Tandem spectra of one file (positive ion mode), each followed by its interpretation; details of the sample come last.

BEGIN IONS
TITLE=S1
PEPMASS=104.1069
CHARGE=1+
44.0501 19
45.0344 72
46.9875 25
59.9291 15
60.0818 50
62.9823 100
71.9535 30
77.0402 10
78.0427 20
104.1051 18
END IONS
The ion is C5H14NO+. Some main peaks are unassigned, so the spectrum may be mixed.

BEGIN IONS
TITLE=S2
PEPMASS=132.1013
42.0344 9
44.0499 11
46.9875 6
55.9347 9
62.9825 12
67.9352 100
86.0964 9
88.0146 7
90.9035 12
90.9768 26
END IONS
Low-mass fragments fit 86.0964 C5H12N+, 44.0499 C2H6N+, 42.0344 C2H4N+.

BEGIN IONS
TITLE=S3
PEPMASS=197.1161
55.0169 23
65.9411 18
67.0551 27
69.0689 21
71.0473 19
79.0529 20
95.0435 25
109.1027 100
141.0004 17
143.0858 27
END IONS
Best ion formula, uncertain: C11H17O3+. Some main peaks are unassigned, so the spectrum may be mixed.

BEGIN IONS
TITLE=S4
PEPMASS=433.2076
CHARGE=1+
70.0660 100 C4H8N+
86.0971 35 C5H12N+
158.0849 21
159.0913 16 C10H11N2+
175.1146 16
187.0856 44 C11H11N2O+
274.1166 93 C14H16N3O3+
284.0992 27
302.1140 28 C15H16N3O4+
433.2075 23 C21H29N4O6+ (precursor)
END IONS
Best ion formula, uncertain: C21H29N4O6+.
Structure candidates for C21H28N4O6 [M+H]+, most likely first: CCC(C)C(NC(=O)C(Cc1c[nH]c2ccccc12)NC(=O)C(N)CC(=O)O)C(=O)O 0.20; CC(C)CC(NC(=O)C(Cc1c[nH]c2ccccc12)NC(=O)C(N)CC(=O)O)C(=O)O 0.20; CC(C)CC(NC(=O)C(CC(=O)O)NC(=O)C(N)Cc1c[nH]c2ccccc12)C(=O)O 0.07; CCC(C)C(NC(=O)C(CC(=O)O)NC(=O)C(N)Cc1c[nH]c2ccccc12)C(=O)O 0.05; other 0.48

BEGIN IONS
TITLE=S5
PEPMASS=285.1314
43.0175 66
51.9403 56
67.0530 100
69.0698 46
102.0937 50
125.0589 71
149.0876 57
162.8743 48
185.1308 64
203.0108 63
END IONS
Low-mass fragments fit 69.0698 C5H9+, 43.0175 C2H3O+.

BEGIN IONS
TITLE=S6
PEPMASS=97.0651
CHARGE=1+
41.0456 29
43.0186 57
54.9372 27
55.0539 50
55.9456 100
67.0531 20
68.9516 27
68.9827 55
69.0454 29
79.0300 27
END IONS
Best ion formula, uncertain: C6H9O+. This spectrum alone may not be enough to confirm it. Some main peaks are unassigned, so the spectrum may be mixed.

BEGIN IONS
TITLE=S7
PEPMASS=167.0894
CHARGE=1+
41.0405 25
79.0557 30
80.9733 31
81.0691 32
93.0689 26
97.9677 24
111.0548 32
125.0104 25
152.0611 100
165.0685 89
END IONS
Unknown.

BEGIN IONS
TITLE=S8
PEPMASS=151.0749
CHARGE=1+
79.0553 38 C6H7+ (C3H4O2 lost)
81.9356 38
90.0459 37
91.0542 38 C7H7+ (C2H4O2 lost)
105.0344 28 C7H5O+ (C2H6O lost)
106.0423 34
107.0497 100 C7H7O+ (C2H4O lost)
135.0429 82 C8H7O2+ (CH4 lost)
136.0522 29
151.0733 50 C9H11O2+ (precursor)
END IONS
Ion C9H11O2+, likely [M+H]+ of C9H10O2; structure open.
Structure candidates for C9H10O2 [M+H]+, most likely first: 4-Allylpyrocatechol, C=CCc1ccc(O)c(O)c1 0.24; other 0.76

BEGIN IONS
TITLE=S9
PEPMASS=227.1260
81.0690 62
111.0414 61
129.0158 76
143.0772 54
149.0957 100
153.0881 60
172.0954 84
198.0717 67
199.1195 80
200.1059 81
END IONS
Best ion formula, uncertain: C12H19O4+. This spectrum alone may not be enough to confirm it. Some main peaks are unassigned, so the spectrum may be mixed.

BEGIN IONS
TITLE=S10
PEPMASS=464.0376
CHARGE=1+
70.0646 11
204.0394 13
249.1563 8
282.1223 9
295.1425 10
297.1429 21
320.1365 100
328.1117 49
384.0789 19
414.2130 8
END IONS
Neutral losses: SO3 to 384.0789. Low-mass fragments fit 70.0646 C4H8N+.

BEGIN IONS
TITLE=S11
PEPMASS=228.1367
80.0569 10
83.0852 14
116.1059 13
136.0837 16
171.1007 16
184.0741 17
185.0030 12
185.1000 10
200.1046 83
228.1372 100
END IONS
Neutral losses: C2H4 to 200.1046. Low-mass fragments fit 83.0852 C6H11+.

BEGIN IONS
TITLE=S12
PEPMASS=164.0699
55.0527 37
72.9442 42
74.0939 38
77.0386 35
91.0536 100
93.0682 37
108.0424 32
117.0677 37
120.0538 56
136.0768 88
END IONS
Best ion formula, uncertain: C9H10NO2+. Some main peaks are unassigned, so the spectrum may be mixed.

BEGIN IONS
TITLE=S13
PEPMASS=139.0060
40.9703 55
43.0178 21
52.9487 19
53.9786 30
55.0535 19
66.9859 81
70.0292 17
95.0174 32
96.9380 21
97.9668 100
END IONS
Low-mass fragments fit 43.0178 C2H3O+.

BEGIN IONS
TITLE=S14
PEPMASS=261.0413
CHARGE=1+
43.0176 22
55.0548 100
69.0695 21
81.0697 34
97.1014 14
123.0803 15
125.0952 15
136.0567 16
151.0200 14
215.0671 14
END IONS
Tentative formulas, best first: C10H13O6S+, score 0.26. Low-mass fragments fit 81.0697 C6H9+, 69.0695 C5H9+, 55.0548 C4H7+, 43.0176 C2H3O+.

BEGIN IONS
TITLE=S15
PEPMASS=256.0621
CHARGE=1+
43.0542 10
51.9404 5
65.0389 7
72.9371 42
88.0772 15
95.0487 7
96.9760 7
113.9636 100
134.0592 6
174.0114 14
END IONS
Low-mass fragments fit 65.0389 C5H5+, 43.0542 C3H7+.

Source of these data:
Source: Homo sapiens
Acquired on: 6545 Q-TOF LC/MS
Dataset: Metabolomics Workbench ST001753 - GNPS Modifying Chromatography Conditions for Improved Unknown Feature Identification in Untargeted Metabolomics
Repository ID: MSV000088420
